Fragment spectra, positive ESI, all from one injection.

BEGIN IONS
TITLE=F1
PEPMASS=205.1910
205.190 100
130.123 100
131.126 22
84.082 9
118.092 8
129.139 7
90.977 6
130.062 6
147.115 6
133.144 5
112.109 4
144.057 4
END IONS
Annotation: Tentative composition C10H25N2O2+. This spectrum alone may not be enough to confirm it. Estimated probability 0.76. It comes off at 0.3 min.
Candidates for C10H24N2O2 [M+H]+, with the chance of each: 3-[4-(3-hydroxypropylamino)butylamino]propan-1-ol, OCCCNCCCCNCCCO, p=47%; none of these, p=53%
Peak formulas, by exact mass: m/z 84.082 C5H10N+ (C5H15NO2 lost); m/z 129.139 C7H17N2+ (C3H8O2 lost); m/z 130.123 C7H16NO+ (C3H9NO lost); m/z 205.190 C10H25N2O2+ precursor

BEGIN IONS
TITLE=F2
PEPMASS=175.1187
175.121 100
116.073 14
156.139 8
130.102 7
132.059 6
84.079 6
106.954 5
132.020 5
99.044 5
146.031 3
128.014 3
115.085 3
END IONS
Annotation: Small ions: 115.085 C5H11N2O+. It comes off at 0.3 min.

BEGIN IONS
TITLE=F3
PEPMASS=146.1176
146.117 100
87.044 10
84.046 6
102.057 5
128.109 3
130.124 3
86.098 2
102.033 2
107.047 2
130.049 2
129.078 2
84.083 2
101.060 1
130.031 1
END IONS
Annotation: Ion formula C7H16NO2+; adduct and structure open. A better scan would help confirm this. It comes off at 0.3 min.

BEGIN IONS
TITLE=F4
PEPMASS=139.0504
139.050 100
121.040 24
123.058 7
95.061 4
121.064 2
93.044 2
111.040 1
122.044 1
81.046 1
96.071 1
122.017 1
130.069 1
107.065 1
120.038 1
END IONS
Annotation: Likely formula C6H6N2O2 ([M+H]+, ion C6H7N2O2+). A better scan would help confirm this. Estimated probability 0.89. It comes off at 0.3 min.
Candidates for C6H6N2O2 [M+H]+, with the chance of each: Urocanic acid, O=C(O)C=Cc1cnc[nH]1, p=31%; 2-aminonicotinic acid, Nc1ncccc1C(=O)O, p=5%; 4-aminonicotinic acid, Nc1ccncc1C(=O)O, p=5%; none of these, p=59%
Peak formulas, by exact mass: m/z 93.044 C5H5N2+ (CH2O2 lost); m/z 95.061 C5H7N2+ (CO2 lost); m/z 121.040 C6H5N2O+ (H2O lost); m/z 139.050 C6H7N2O2+ precursor

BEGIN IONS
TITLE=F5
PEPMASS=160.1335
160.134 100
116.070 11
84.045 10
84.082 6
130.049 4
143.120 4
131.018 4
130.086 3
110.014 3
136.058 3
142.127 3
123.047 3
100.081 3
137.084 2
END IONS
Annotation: Ion formula C8H18NO2+; adduct and structure open. It comes off at 0.4 min.

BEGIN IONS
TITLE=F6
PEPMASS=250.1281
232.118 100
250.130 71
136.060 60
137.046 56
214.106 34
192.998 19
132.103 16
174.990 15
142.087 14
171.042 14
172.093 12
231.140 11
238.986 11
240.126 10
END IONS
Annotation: Likely formula C10H19NO6 ([M+H]+, ion C10H20NO6+). A better scan would help confirm this. Estimated probability 0.73. It comes off at 0.4 min.
Candidates for C10H19NO6 [M+H]+, with the chance of each: O=C(O)CCCCNCC(=O)C(O)C(O)CO (in silico), p=10%; O=C(O)CCCCNCC1(O)OCC(O)C1O, p=3%; none of these, p=87%
Peak formulas, by exact mass: m/z 132.103 C6H14NO2+ (C4H6O4 lost); m/z 136.060 C4H10NO4+ (C6H10O2 lost); m/z 142.087 C7H12NO2+ (C3H8O4 lost); m/z 214.106 C10H16NO4+ (2 H2O lost); m/z 232.118 C10H18NO5+ (H2O lost); m/z 250.130 C10H20NO6+ precursor

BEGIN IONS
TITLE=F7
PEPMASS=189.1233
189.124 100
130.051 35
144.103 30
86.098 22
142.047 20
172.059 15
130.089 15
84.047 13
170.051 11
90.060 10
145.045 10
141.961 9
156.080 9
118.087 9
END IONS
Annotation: Likely formula C8H16N2O3 ([M+H]+, ion C8H17N2O3+). It comes off at 0.4 min.

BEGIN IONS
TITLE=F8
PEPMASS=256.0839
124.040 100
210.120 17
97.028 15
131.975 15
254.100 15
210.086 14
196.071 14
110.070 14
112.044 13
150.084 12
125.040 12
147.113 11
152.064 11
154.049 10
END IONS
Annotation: Losses from the precursor: C5H8O4 to 124.040. Small ions: 124.040 C6H6NO2+. Ranked ion formulas (unconfirmed): C11H14NO6+ (score 0.09, explains 31%). It comes off at 0.4 min.

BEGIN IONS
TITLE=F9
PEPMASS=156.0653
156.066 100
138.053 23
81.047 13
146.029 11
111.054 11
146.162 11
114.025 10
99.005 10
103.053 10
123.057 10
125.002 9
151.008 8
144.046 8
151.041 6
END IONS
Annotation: Tentative composition C7H10NO3+. It comes off at 0.5 min.

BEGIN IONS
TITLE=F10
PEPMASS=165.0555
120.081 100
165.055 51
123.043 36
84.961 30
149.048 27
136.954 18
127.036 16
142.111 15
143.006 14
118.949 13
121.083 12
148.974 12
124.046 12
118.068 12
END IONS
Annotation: No annotation. It comes off at 0.5 min.

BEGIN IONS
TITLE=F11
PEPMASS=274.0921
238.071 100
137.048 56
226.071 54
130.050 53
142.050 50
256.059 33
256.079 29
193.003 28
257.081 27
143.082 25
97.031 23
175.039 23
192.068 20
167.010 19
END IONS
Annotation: Losses from the precursor: 2 H2O to 238.071, C5H8O4 to 142.050. Small ions: 142.050 C6H8NO3+, 130.050 C5H8NO3+. It comes off at 0.5 min.

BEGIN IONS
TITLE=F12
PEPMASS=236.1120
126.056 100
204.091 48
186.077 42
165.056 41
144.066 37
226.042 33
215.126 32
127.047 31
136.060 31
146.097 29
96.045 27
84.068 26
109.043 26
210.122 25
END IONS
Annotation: Small ions: 146.097 C10H12N+, 144.066 C6H10NO3+, 96.045 C5H6NO+. It comes off at 0.6 min.

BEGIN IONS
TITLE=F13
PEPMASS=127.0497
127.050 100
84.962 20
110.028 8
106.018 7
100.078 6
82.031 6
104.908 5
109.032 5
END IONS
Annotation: Tentative composition C5H7N2O2+. This spectrum alone may not be enough to confirm it. It comes off at 0.6 min.

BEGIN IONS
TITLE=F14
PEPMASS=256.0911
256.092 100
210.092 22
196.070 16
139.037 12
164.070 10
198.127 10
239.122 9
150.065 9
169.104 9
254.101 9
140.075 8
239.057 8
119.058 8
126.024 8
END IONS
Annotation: Losses from the precursor: C2H4O2 to 196.070. It comes off at 0.7 min.

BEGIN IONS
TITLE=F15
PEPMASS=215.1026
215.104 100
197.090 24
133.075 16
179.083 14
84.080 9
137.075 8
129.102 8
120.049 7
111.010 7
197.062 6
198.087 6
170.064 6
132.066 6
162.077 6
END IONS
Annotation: Losses from the precursor: C3H2O3 to 129.102. Small ions: 132.066 C5H10NO3+, 84.080 C5H10N+. It comes off at 0.7 min.

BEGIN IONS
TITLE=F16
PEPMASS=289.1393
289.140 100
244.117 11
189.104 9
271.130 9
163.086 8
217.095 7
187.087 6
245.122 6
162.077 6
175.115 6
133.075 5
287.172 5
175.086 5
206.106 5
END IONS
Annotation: Tentative composition C12H21N2O6+. Class: Diazines. Estimated probability 0.60. It comes off at 0.7 min.
Peak formulas, by exact mass: m/z 133.075 C8H9N2+ (C4H12O6 lost); m/z 162.077 C6H12NO4+ (C6H9NO2 lost); m/z 163.086 C9H11N2O+ (C3H10O5 lost); m/z 175.086 C10H11N2O+ (C2H10O5 lost); m/z 187.087 C11H11N2O+ (CH10O5 lost); m/z 189.104 C11H13N2O+ (CH8O5 lost); m/z 244.117 C11H18NO5+ (CH3NO lost); m/z 271.130 C12H19N2O5+ (H2O lost); m/z 289.140 C12H21N2O6+ precursor

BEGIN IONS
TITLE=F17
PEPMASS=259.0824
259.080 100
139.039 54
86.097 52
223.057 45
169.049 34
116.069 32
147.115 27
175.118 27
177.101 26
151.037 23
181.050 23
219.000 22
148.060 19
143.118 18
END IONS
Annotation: Small ions: 116.069 C5H10NO2+. It comes off at 0.7 min.

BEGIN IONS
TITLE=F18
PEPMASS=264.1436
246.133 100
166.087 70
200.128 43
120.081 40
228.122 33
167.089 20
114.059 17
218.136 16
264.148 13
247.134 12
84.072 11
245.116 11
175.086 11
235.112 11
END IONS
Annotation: Tentative composition C11H22NO6+. Estimated probability 0.84. It comes off at 0.7 min.
Peak formulas, by exact mass: m/z 120.081 C8H10N+ (C3H12O6 lost); m/z 166.087 C9H12NO2+ (C2H10O4 lost); m/z 200.128 C10H18NO3+ (CH2O2 + H2O lost); m/z 228.122 C11H18NO4+ (2 H2O lost); m/z 246.133 C11H20NO5+ (H2O lost)

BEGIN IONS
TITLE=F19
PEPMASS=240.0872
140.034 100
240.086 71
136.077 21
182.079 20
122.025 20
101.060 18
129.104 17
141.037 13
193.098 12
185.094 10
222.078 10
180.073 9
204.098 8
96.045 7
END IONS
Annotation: Likely formula C11H13NO5 ([M+H]+, ion C11H14NO5+). Estimated probability 0.83. It comes off at 0.7 min.
Peak formulas, by exact mass: m/z 96.045 C5H6NO+ (C6H8O4 lost); m/z 101.060 C5H9O2+ (C6H5NO3 lost); m/z 136.077 C8H10NO+ (C3H4O4 lost); m/z 140.034 C6H6NO3+ (C5H8O2 lost); m/z 222.078 C11H12NO4+ (H2O lost); m/z 240.086 C11H14NO5+ precursor

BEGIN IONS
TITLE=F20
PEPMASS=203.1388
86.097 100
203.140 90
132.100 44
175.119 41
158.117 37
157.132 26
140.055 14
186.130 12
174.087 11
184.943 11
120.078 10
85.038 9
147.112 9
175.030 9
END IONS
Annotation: Likely formula C9H18N2O3 ([M+H]+, ion C9H19N2O3+). Class: Carboxylic acids and derivatives. Estimated probability 0.83. It comes off at 0.7 min.
Candidates for C9H18N2O3 [M+H]+, with the chance of each: H-Beta-Ala-Leu-OH, CC(C)CC(NC(=O)CCN)C(=O)O, p=18%; Ala-Ile, CCC(C)C(NC(=O)C(C)N)C(=O)O, p=10%; Ala-Leu, CC(C)CC(NC(=O)C(C)N)C(=O)O, p=7%; none of these, p=65%
Peak formulas, by exact mass: m/z 86.097 C5H12N+ (C4H7NO3 lost); m/z 147.112 C6H15N2O2+ (C3H4O lost); m/z 158.117 C8H16NO2+ (CH3NO lost); m/z 203.140 C9H19N2O3+ precursor

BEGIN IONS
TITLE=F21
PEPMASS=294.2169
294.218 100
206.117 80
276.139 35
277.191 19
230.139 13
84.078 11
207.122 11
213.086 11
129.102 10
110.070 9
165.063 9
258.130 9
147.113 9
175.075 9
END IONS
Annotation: Likely formula C16H27N3O2 ([M+H]+, ion C16H28N3O2+). A better scan would help confirm this. Estimated probability 0.86. It comes off at 0.8 min.
Peak formulas, by exact mass: m/z 110.070 C5H8N3+ (C11H20O2 lost); m/z 129.102 C6H13N2O+ (C10H15NO lost); m/z 147.113 C6H15N2O2+ (C10H13N lost); m/z 206.117 C12H16NO2+ (C4H12N2 lost); m/z 277.191 C16H25N2O2+ (NH3 lost); m/z 294.218 C16H28N3O2+ precursor

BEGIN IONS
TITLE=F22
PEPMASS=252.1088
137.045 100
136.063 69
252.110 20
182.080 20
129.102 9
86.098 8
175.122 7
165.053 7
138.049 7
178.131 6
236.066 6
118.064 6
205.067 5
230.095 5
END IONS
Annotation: Likely formula C10H13N5O3 ([M+H]+, ion C10H14N5O3+). Class: Imidazopyrimidines. Estimated probability 0.87. It comes off at 0.8 min.
Candidates for C10H13N5O3 [M+H]+, with the chance of each: cordycepin, Nc1ncnc2c1ncn2C1OC(CO)CC1O, p=25%; Oxetanocin A, Nc1ncnc2c1ncn2C1OC(CO)C1CO, p=6%; 5'-deoxyadenosine, CC1OC(n2cnc3c(N)ncnc32)C(O)C1O, p=3%; none of these, p=66%
Peak formulas, by exact mass: m/z 118.064 C8H8N+ (C2H6N4O3 lost); m/z 137.045 C5H5N4O+ (C5H9NO2 lost); m/z 252.110 C10H14N5O3+ precursor

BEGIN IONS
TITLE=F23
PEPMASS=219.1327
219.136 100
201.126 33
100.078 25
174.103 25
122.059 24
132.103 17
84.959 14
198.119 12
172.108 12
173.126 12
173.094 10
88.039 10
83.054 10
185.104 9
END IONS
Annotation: Tentative composition C9H19N2O4+. A better scan would help confirm this. It comes off at 0.8 min.

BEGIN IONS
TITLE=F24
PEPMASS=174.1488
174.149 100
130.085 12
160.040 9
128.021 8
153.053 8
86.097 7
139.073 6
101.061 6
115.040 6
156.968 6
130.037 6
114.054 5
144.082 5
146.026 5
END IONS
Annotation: Likely formula C9H19NO2 ([M+H]+, ion C9H20NO2+). It comes off at 0.8 min.

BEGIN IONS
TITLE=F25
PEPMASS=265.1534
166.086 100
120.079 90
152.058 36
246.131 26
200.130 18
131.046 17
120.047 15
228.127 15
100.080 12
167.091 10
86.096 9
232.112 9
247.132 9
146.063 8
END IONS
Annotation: Likely formula C14H20N2O3 ([M+H]+, ion C14H21N2O3+). Class: Carboxylic acids and derivatives. A better scan would help confirm this. Estimated probability 0.86. It comes off at 0.8 min.
Candidates for C14H20N2O3 [M+H]+, with the chance of each: 2-(5-aminopentanoylamino)-3-phenylpropanoic acid, NCCCCC(=O)NC(Cc1ccccc1)C(=O)O, p=19%; 2-(4-aminopentanoylamino)-3-phenylpropanoic acid, CC(N)CCC(=O)NC(Cc1ccccc1)C(=O)O, p=9%; 2-[(4-amino-2-methylbutanoyl)amino]-3-phenylpropanoic acid, CC(CCN)C(=O)NC(Cc1ccccc1)C(=O)O, p=3%; none of these, p=69%
Peak formulas, by exact mass: m/z 86.096 C5H12N+ (C9H9NO3 lost); m/z 131.046 C4H7N2O3+ (C10H14 lost); m/z 166.086 C9H12NO2+ (C5H9NO lost); m/z 200.130 C10H18NO3+ (C4H3N lost)

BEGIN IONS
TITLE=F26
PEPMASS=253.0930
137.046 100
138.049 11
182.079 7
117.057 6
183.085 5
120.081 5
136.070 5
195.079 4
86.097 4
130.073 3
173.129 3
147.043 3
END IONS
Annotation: Tentatively Deoxyinosine, O=c1[nH]cnc2c1ncn2C1CC(O)C(CO)O1 or a related isomer (C10H12N4O4, [M+H]+). Estimated probability 0.55. It comes off at 0.9 min.
Candidates for C10H12N4O4 [M+H]+, with the chance of each: Deoxyinosine, O=c1[nH]cnc2c1ncn2C1CC(O)C(CO)O1, p=18%; O=c1[nH]cnc2c1ncn2C1OC(CO)CC1O, p=7%; none of these, p=75%
Peak formulas, by exact mass: m/z 120.081 C8H10N+ (C2H3N3O4 lost); m/z 137.046 C5H5N4O+ (C5H8O3 lost)

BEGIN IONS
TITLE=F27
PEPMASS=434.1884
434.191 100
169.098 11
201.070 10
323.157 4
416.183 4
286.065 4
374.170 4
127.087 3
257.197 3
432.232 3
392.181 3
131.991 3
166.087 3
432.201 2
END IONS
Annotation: Small ions: 127.087 C6H11N2O+. It comes off at 0.9 min.

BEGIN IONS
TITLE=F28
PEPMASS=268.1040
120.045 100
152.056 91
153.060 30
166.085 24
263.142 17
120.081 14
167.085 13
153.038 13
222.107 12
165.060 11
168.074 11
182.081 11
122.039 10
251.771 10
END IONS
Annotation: Tentative composition C10H14N5O4+. Estimated probability 0.58. It comes off at 0.9 min.
Candidates for C10H13N5O4 [M+H]+, with the chance of each: Nc1nc(=O)c2ncn(C3OC(CO)CC3O)c2[nH]1, p=8%; Oxetanocin G, N=c1nc(O)c2ncn(C3OC(CO)C3CO)c2[nH]1, p=3%; none of these, p=89%
Peak formulas, by exact mass: m/z 120.045 C7H6NO+ (C3H8N4O3 lost); m/z 120.081 C8H10N+ (C2H4N4O4 lost); m/z 152.056 C5H6N5O+ (C5H8O3 lost)

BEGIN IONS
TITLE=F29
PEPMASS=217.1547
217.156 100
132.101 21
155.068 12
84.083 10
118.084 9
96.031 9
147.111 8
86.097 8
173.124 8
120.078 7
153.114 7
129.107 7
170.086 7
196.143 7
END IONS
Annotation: Tentative composition C10H21N2O3+. Another ion of the same compound would help confirm this. It comes off at 0.9 min.

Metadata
Sample origin: Mus musculus
Instrument: Bruker impact HD (Q-TOF)
Run details: time: embryonic day 17.5; material: cecum
Title: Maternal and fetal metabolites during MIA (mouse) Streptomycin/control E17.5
